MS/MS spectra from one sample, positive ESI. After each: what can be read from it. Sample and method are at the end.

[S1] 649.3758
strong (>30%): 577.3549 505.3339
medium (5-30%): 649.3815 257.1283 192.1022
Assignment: C30H58NaO13+; most likely C30H58O13 as [M+Na]+. No structure assigned. Another ion of the same compound would help confirm this. Observed at 922 s.
Annotated peaks: 505.3339: C24H50NaO9+; 577.3549: C27H54NaO11+ loss of C3H4O2; 649.3815: C30H58NaO13+ (precursor)

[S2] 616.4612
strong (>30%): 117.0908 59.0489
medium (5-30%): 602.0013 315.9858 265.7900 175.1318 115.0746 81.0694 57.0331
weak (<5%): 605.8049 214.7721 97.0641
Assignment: [M+NH4]+ of C30H62O11, probably PPG (10), CC(O)COC(C)COC(C)COC(C)COC(C)COC(C)COC(C)COC(C)COC(C)COC(C)CO. Observed at 930 s.
Annotated peaks: 57.0331: C3H5O+; 59.0489: C3H7O+; 81.0694: C6H9+; 97.0641: C6H9O+; 115.0746: C6H11O2+; 117.0908: C6H13O2+; 175.1318: C9H19O3+
Chance of each structure for C30H62O11 [M+NH4]+: PPG (10), CC(O)COC(C)COC(C)COC(C)COC(C)COC(C)COC(C)COC(C)COC(C)COC(C)CO (80%); CC(O)COC(C)COC(C)COC(C)COC(C)COCC(C)OCC(C)OCC(C)OCC(C)OCC(C)O (6%); something else (14%)

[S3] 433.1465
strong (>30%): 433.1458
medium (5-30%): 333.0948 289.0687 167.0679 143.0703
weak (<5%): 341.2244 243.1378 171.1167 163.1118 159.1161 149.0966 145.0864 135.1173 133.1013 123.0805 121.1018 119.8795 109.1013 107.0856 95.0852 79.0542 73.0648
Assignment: Ion formula probably C20H26NaO9+. Observed at 930 s.
Annotated peaks: 73.0648: C4H9O+; 79.0542: C6H7+; 95.0852: C7H11+; 107.0856: C8H11+; 109.1013: C8H13+; 121.1018: C9H13+; 123.0805: C8H11O+; 133.1013: C10H13+; 135.1173: C10H15+; 143.0703: C7H11O3+; 145.0864: C7H13O3+; 149.0966: C10H13O+; 159.1161: C12H15+; 163.1118: C11H15O+; 167.0679: C7H12NaO3+; 171.1167: C13H15+; 243.1378: C16H19O2+; 289.0687: C13H14NaO6+; 333.0948: C15H18NaO7+; 433.1458: C20H26NaO9+ (precursor)

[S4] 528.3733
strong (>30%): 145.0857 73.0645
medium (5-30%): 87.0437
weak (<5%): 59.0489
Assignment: C25H54NO10+; most likely C25H50O10 as [M+NH4]+. No structure assigned. Observed at 932 s.
Annotated peaks: 59.0489: C3H7O+; 73.0645: C4H9O+; 87.0437: C4H7O2+; 145.0857: C7H13O3+

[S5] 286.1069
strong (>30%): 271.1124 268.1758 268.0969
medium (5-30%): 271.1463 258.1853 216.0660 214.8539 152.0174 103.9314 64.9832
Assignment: Tentatively Coumarin 343, O=C(O)c1cc2cc3c4c(c2oc1=O)CCCN4CCC3 (C16H15NO4, [M+H]+). Observed at 939 s.

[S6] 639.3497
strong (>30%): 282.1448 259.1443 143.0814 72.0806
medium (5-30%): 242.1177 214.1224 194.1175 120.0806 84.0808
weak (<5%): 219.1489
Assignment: Small ions: 143.0814 C6H11N2O2+, 120.0806 C8H10N+, 84.0808 C5H10N+, 72.0806 C4H10N+. Possible markers: 120.0806 (phenylalanine immonium). Observed at 947 s.

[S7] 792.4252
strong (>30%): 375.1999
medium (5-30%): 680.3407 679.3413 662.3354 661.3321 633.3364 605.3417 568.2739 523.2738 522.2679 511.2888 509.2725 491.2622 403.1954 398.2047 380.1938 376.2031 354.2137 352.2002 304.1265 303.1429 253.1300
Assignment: C39H59N7NaO9+; most likely C39H59N7O9 as [M+Na]+. No structure assigned. Observed at 947 s.
Annotated peaks: 304.1265: C13H19N3NaO4+; 380.1938: C20H27N3NaO3+; 568.2739: C27H39N5NaO7+; 633.3364: C32H46N6NaO6+; 679.3413: C33H48N6NaO8+

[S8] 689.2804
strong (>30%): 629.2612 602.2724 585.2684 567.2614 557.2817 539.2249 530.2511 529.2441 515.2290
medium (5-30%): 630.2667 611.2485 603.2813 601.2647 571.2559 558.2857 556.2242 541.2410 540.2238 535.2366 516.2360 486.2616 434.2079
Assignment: C36H41N4O10+; most likely C36H40N4O10 as [M+H]+. No structure assigned. Observed at 950 s.
Annotated peaks: 515.2290: C29H31N4O5+; 529.2441: C30H33N4O5+; 539.2249: C28H33N3O8+•; 540.2238: C32H32N2O6+•; 567.2614: C35H37NO6+•; 601.2647: C33H37N4O7+ loss of C3H4O3; 603.2813: C33H39N4O7+ loss of C3H2O3; 611.2485: C34H35N4O7+ loss of C2H6O3

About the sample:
Source given for the study: environmental samples
Instrument: Q Exactive
Preparation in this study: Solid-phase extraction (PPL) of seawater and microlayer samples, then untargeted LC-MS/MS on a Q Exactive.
Setting: seaspray mesocosm
Extract: solid-phase extraction (PPL)
Material: dissolved organic matter
Study: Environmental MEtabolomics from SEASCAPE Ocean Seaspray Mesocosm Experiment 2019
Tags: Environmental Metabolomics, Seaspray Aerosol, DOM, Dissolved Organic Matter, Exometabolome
